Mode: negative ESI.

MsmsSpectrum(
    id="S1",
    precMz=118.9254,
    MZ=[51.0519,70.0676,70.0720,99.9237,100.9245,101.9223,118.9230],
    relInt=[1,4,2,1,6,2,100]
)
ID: Likely inorganic or metal-containing ion. Confidence 0.80. Retention 1.7 min. Energy setting: 21.5.

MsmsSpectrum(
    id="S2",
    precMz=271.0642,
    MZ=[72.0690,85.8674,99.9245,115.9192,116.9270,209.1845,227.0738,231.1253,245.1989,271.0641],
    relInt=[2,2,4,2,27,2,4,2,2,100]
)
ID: Likely inorganic or metal-containing ion. Confidence 0.80. Retention 1.7 min. Energy setting: 21.5.

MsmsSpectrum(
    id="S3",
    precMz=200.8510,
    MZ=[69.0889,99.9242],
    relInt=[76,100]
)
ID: Likely inorganic or metal-containing ion. This scan alone may not settle the call. Confidence 0.78. The spectrum may be mixed. Retention 1.7 min. Energy setting: 21.5.

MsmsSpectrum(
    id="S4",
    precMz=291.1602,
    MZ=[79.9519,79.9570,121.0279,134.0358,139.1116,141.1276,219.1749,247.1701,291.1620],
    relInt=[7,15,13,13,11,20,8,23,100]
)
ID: Losses from the precursor: CO2 to 247.1701. Best ion formula, uncertain: C17H23O4-. This scan alone may not settle the call. The spectrum may be mixed. Retention 1.7 min. Energy setting: 21.5.

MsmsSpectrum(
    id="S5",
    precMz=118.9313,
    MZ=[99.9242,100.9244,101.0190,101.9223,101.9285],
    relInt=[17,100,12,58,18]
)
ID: Likely inorganic or metal-containing ion. Confidence 0.80. The spectrum may be mixed. Retention 1.7 min. Energy setting: 21.5.

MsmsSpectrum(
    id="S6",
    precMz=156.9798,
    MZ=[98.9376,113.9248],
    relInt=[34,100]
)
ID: Likely inorganic or metal-containing ion. Confidence 0.80. Retention 1.7 min. Energy setting: 21.5.

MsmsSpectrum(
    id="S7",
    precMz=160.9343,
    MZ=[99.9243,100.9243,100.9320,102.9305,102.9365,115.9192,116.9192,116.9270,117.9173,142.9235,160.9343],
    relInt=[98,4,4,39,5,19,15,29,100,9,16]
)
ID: Likely inorganic or metal-containing ion. Confidence 0.80. The spectrum may be mixed. Retention 1.7 min. Energy setting: 21.5.

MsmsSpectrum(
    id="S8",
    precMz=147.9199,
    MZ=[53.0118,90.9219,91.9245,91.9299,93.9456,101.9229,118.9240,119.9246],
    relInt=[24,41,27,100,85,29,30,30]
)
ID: Likely inorganic or metal-containing ion. Confidence 0.80. Retention 1.7 min. Energy setting: 21.5.

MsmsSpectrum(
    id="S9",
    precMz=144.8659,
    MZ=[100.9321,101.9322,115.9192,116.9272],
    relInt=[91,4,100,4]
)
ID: Likely inorganic or metal-containing ion. Confidence 0.80. The spectrum may be mixed. Retention 1.8 min. Energy setting: 21.5.

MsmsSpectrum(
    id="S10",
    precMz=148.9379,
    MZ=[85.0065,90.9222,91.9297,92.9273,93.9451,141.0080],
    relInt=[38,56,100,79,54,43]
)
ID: Likely inorganic or metal-containing ion. Confidence 0.80. The spectrum may be mixed. Retention 1.8 min. Energy setting: 21.5.

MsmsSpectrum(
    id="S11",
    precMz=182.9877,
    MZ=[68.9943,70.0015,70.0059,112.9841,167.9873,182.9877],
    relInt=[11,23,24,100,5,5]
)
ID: Likely inorganic or metal-containing ion. This scan alone may not settle the call. Confidence 0.78. Retention 1.8 min. Energy setting: 21.5.

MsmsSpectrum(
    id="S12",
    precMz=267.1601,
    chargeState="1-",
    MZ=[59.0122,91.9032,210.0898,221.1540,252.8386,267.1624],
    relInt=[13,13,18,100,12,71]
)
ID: Losses from the precursor: CH2O2 to 221.1540. Ranked ion formulas (unconfirmed): C15H23O4- (57% of fragment height). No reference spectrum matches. Retention 1.8 min. Energy setting: 21.5.

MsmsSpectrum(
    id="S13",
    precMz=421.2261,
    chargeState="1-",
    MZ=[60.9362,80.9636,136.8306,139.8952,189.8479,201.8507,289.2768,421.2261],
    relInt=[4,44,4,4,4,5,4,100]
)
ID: Tentatively Docusate, CCCCC(CC)COC(=O)CC(C(=O)OCC(CC)CCCC)S(=O)(=O)O (C20H38O7S, [M-H]-). Retention 1.8 min. Energy setting: 21.5.

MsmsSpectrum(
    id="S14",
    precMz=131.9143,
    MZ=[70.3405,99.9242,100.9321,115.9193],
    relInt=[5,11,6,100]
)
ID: Likely inorganic or metal-containing ion. This scan alone may not settle the call. Confidence 0.78. Retention 1.8 min. Energy setting: 21.5.

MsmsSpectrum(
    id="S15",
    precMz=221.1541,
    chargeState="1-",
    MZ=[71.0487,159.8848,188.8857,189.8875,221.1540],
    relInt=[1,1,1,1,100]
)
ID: Likely inorganic or metal-containing ion. Confidence 0.80. Retention 1.8 min. Energy setting: 21.5.

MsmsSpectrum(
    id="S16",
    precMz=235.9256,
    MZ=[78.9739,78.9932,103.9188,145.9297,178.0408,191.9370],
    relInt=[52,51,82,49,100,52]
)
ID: Likely inorganic or metal-containing ion. Confidence 0.65. Retention 1.8 min. Energy setting: 21.5.

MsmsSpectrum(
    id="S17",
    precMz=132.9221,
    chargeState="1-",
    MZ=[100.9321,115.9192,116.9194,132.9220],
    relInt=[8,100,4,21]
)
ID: Likely inorganic or metal-containing ion. This scan alone may not settle the call. Confidence 0.58. Retention 1.8 min. Energy setting: 21.5.

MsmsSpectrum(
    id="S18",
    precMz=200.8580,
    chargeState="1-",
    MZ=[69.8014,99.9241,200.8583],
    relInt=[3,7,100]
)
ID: Likely inorganic or metal-containing ion. This scan alone may not settle the call. Confidence 0.78. Retention 1.8 min. Energy setting: 21.5.

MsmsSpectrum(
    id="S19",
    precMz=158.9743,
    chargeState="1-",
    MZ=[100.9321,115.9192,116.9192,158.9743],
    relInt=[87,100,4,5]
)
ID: Likely inorganic or metal-containing ion. Confidence 0.80. Retention 1.8 min. Energy setting: 21.5.

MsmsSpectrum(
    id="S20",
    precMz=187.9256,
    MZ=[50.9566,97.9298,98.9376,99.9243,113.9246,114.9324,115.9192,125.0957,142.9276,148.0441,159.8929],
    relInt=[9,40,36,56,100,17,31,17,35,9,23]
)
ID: Likely inorganic or metal-containing ion. Confidence 0.80. Retention 1.8 min. Energy setting: 21.5.

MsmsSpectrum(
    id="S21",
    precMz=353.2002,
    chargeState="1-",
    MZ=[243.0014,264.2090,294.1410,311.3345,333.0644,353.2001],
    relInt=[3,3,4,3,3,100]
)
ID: Best ion formula, uncertain: C16H33O6S-. Another ion of the same compound would help confirm this. Retention 1.8 min. Energy setting: 21.5.

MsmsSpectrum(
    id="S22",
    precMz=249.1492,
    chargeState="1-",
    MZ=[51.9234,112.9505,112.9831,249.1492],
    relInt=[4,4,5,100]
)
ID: Best ion formula, uncertain: C15H21O3-. This scan alone may not settle the call. Retention 1.8 min. Energy setting: 21.5.

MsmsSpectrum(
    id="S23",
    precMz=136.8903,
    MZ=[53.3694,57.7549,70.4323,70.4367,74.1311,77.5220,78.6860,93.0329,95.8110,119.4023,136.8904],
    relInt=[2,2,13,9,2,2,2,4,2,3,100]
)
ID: Likely inorganic or metal-containing ion. This scan alone may not settle the call. Confidence 0.78. Retention 1.8 min. Energy setting: 21.5.

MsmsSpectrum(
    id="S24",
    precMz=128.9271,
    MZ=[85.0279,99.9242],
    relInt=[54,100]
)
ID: Likely inorganic or metal-containing ion. This scan alone may not settle the call. Confidence 0.78. The spectrum may be mixed. Retention 1.9 min. Energy setting: 21.5.

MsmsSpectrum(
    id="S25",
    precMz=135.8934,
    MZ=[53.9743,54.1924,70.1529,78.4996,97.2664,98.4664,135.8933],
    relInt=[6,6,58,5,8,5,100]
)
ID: Likely inorganic or metal-containing ion. This scan alone may not settle the call. Confidence 0.77. Retention 1.9 min. Energy setting: 21.5.

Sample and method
Organism or sample type: Solanum lycopersicum
MS platform: Thermo Q Exactive Plus Orbitrap
Preparation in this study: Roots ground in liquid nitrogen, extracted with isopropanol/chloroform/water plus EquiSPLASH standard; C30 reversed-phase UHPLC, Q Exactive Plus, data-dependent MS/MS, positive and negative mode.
Method: C30 reversed phase, negative mode
Treatment: hypoxia (48 h waterlogging)
Material: roots
Strain: Moneymaker
Extract: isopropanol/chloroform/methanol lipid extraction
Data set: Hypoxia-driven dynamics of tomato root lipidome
